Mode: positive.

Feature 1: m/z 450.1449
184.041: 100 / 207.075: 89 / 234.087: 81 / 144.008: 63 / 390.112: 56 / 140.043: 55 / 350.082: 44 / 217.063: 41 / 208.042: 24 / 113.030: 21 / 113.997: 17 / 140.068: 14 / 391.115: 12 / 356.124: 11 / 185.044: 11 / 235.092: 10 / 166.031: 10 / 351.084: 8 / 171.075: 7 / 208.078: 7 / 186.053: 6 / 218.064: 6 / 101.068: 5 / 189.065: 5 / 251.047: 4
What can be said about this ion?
No confident match or formula. RT 2.2 min.

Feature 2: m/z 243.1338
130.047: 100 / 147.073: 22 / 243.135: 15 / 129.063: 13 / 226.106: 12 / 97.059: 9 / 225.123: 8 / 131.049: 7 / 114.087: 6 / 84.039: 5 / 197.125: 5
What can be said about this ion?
Likely formula C11H18N2O4 ([M+H]+, ion C11H19N2O4+). Much of the strong signal is not assigned to this ion. RT 2.3 min.

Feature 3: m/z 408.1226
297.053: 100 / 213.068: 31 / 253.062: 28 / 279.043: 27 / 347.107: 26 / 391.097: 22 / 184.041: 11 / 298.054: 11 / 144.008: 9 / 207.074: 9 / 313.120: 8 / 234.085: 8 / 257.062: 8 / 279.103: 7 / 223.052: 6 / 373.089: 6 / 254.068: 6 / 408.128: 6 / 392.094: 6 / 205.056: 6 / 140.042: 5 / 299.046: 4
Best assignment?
Neutral losses: NH3 to 391.097. Tentative formulas, best first: C18H22N3O6S+ (93% of fragment height). Top candidate: [M+H]+ of C18H21N3O6S. If C18H22N3O6S+: fragment formulas: 391.097 C18H19N2O6S+, 347.107 C17H19N2O4S+, 299.046 C15H11N2O3S+, 297.053 C12H13N2O5S+, 279.103 C15H19O3S+, 279.043 C12H11N2O4S+, 257.062 C15H13O2S+, 253.062 C11H13N2O3S+, 234.085 C11H12N3O3+, 207.074 C10H11N2O3+, 184.041 C8H10NO2S+. RT 2.3 min.

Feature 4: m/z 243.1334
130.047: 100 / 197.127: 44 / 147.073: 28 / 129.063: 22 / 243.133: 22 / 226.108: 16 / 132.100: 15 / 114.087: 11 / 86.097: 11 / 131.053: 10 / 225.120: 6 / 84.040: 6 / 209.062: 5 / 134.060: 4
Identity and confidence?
Likely formula C11H18N2O4 ([M+H]+, ion C11H19N2O4+). Much of the strong signal is not assigned to this ion. RT 2.3 min.

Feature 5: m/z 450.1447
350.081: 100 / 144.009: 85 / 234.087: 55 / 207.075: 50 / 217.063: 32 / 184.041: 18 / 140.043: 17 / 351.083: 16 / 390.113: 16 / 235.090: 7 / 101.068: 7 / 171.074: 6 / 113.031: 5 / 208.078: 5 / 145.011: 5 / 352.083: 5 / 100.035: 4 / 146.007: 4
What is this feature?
Not annotated. RT 2.3 min.

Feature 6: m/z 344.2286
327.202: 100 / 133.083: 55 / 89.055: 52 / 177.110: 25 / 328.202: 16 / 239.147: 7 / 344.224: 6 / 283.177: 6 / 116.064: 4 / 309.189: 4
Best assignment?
Tentatively heptaethylene glycol, OCCOCCOCCOCCOCCOCCOCCO or a related isomer (C14H30O8, [M+NH4]+). Another ion of the same compound would help confirm this. RT 2.3 min.
Assigned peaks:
m/z 344.224 C14H34NO8+ (precursor)
m/z 327.202 C14H31O8+
m/z 309.189 C14H29O7+
m/z 239.147 C10H23O6+
m/z 177.110 C8H17O4+

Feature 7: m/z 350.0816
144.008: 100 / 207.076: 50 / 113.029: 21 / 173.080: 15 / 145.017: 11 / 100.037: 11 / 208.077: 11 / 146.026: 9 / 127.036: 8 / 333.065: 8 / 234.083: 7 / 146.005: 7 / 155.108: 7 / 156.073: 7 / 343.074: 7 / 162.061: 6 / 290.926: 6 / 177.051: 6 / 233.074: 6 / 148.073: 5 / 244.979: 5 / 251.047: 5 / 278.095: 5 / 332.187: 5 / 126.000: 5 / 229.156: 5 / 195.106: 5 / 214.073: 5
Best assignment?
Best ion formula, uncertain: C14H17NNaO8+. Another ion of the same compound would help confirm this. RT 2.3 min.
Assigned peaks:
m/z 207.076 C13H12NaO+
m/z 177.051 C8H10NaO3+
m/z 173.080 C8H13O4+
m/z 148.073 C7H11NNaO+
m/z 146.005 C2H5NNaO5+
m/z 127.036 C4H8NaO3+
m/z 100.037 C2H7NNaO2+

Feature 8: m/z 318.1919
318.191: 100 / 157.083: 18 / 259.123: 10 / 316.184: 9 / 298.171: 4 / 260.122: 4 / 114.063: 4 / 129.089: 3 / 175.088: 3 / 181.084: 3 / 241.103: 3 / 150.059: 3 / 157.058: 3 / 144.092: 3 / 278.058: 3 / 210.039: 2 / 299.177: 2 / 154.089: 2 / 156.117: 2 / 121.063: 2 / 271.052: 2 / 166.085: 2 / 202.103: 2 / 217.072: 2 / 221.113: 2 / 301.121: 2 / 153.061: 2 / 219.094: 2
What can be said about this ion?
Best ion formula, uncertain: C15H28NO6+. A better scan would help confirm this. RT 2.3 min.

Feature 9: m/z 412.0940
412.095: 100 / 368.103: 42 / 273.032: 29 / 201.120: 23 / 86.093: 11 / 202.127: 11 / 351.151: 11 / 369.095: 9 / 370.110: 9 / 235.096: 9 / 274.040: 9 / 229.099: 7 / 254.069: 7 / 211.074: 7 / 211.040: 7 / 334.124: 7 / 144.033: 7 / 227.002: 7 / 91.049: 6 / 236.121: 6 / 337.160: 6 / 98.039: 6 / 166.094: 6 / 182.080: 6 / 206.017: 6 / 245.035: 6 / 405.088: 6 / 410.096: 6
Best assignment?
Tentatively cefprozil, CC=CC1=C(C(=O)O)N2C(=O)C(NC(=O)C(N)c3ccc(O)cc3)C2SC1 or a related isomer (C18H19N3O5S, [M+Na]+). Another ion of the same compound would help confirm this. RT 2.3 min.
Assigned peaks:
m/z 412.095 C18H19N3NaO5S+ (precursor)
m/z 368.103 C17H19N3NaO3S+
m/z 235.096 C13H15O4+
m/z 182.080 C9H12NO3+
m/z 166.094 C6H13N3NaO+
m/z 91.049 C2H7N2O2+

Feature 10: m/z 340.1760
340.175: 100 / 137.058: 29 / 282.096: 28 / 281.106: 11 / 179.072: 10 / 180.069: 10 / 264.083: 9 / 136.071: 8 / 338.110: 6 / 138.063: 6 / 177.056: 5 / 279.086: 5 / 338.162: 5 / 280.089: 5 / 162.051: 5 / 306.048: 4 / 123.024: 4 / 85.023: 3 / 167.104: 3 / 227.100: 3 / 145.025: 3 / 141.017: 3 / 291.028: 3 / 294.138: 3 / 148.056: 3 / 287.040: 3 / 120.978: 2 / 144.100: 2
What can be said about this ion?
Likely formula C17H25NO6 ([M+H]+, ion C17H26NO6+). A better scan would help confirm this. RT 2.3 min.
Assigned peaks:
m/z 340.175 C17H26NO6+ (precursor)
m/z 282.096 C13H16NO6+
m/z 144.100 C7H14NO2+
m/z 141.017 C6H5O4+
m/z 137.058 C8H9O2+

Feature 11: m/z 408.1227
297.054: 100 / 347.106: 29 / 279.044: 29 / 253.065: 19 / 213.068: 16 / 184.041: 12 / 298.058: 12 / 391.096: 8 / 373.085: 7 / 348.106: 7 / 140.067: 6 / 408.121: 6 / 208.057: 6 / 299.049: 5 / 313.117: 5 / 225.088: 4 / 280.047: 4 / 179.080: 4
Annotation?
Best ion formula, uncertain: C18H22N3O6S+. Another ion of the same compound would help confirm this. RT 2.4 min.
Assigned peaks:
m/z 408.121 C18H22N3O6S+ (precursor)
m/z 391.096 C18H19N2O6S+
m/z 373.085 C18H17N2O5S+
m/z 347.106 C17H19N2O4S+
m/z 299.049 C15H11N2O3S+
m/z 184.041 C8H10NO2S+
m/z 179.080 C9H11N2O2+

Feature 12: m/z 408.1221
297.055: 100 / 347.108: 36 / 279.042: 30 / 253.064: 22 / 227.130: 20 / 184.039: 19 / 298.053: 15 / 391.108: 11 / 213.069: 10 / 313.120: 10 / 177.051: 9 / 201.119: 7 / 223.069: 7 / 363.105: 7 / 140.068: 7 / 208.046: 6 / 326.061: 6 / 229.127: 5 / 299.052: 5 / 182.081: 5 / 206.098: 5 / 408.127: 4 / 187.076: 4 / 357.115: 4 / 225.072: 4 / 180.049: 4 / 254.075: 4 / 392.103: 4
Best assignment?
Best ion formula, uncertain: C18H22N3O6S+. Another ion of the same compound would help confirm this. RT 2.4 min.
Assigned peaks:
m/z 347.108 C17H19N2O4S+
m/z 299.052 C16H11O6+
m/z 298.053 C16H12NO3S+
m/z 279.042 C12H11N2O4S+
m/z 253.064 C11H13N2O3S+
m/z 225.072 C15H13S+
m/z 223.069 C10H11N2O4+
m/z 206.098 C12H16NS+
m/z 182.081 C9H12NO3+
m/z 180.049 C5H10NO6+
m/z 177.051 C5H9N2O5+

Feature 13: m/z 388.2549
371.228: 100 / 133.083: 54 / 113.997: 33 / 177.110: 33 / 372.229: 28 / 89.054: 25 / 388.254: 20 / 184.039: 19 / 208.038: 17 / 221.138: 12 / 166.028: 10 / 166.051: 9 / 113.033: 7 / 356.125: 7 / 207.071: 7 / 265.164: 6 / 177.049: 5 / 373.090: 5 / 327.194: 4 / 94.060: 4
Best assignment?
Best ion formula, uncertain: C16H38NO9+. Another ion of the same compound would help confirm this. RT 2.4 min.

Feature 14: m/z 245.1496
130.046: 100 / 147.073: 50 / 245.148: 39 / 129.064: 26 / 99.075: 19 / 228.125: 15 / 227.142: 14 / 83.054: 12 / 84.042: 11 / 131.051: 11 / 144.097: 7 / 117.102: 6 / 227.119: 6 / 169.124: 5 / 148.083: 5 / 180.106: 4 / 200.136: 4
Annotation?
The ion is C11H21N2O4+. Much of the strong signal is not assigned to this ion. RT 2.4 min.

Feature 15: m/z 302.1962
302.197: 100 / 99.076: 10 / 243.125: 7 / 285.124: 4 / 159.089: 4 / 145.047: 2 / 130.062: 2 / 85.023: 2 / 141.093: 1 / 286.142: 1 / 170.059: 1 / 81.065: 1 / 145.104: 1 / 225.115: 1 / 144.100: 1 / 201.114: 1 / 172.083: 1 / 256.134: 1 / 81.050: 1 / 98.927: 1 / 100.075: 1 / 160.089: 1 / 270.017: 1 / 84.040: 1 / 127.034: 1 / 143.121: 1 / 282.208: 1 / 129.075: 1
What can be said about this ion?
The ion is C15H28NO5+. A better scan would help confirm this. RT 2.4 min.

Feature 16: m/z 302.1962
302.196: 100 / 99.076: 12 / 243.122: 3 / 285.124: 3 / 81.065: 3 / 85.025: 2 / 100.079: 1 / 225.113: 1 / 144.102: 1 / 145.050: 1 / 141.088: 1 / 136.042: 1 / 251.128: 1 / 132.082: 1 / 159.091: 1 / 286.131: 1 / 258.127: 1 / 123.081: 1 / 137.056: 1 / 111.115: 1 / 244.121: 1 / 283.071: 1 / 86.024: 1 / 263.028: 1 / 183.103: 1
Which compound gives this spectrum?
The ion is C15H28NO5+. A better scan would help confirm this. RT 2.4 min.

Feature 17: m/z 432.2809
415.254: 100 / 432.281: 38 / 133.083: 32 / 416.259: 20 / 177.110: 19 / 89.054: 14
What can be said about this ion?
Likely Nonaethylene glycol, OCCOCCOCCOCCOCCOCCOCCOCCOCCO (C18H38O10, [M+NH4]+). Class: Organooxygen compounds. RT 2.5 min.
Possible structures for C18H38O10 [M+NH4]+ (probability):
Nonaethylene glycol, OCCOCCOCCOCCOCCOCCOCCOCCOCCO: 0.86
other: 0.14
Assigned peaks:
m/z 432.281 C18H42NO10+ (precursor)
m/z 415.254 C18H39O10+
m/z 177.110 C8H17O4+ (piece *CCOCCOCCOCCO)

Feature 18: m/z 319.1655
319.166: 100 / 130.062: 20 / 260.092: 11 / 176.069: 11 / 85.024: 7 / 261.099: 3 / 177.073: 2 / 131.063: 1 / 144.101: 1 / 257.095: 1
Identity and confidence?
[M+H]+ of C17H22N2O4; best candidate, uncertain: C[N+](C)(C)CC(CC(=O)[O-])OC(=O)Cc1c[nH]c2ccccc12. Class: Indoles and derivatives. RT 2.5 min.
Possible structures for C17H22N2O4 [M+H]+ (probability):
C[N+](C)(C)CC(CC(=O)[O-])OC(=O)Cc1c[nH]c2ccccc12: 0.61
other: 0.39
Assigned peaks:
m/z 319.166 C17H23N2O4+ (precursor)
m/z 260.092 C14H14NO4+
m/z 176.069 C10H10NO2+
m/z 144.101 C7H14NO2+

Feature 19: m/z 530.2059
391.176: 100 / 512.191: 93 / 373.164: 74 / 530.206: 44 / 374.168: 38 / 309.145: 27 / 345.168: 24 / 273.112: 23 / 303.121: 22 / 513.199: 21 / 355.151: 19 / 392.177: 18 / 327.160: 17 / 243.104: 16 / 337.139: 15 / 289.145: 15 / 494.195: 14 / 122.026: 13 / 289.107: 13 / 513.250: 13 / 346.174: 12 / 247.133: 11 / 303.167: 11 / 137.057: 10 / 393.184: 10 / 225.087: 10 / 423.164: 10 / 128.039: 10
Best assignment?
Neutral losses: H2O to 512.191. Tentative formulas, best first: C31H33NO5P+ (96% of fragment height). Top candidate: [M+H]+ of C31H32NO5P. If C31H33NO5P+: assigned ions: 512.191 C31H31NO4P+, 225.087 C8H18O5P+. RT 2.5 min.

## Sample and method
Source: Homo sapiens
Instrument: maXis
Sample: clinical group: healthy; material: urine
Dataset: DrugMetabolism
Repository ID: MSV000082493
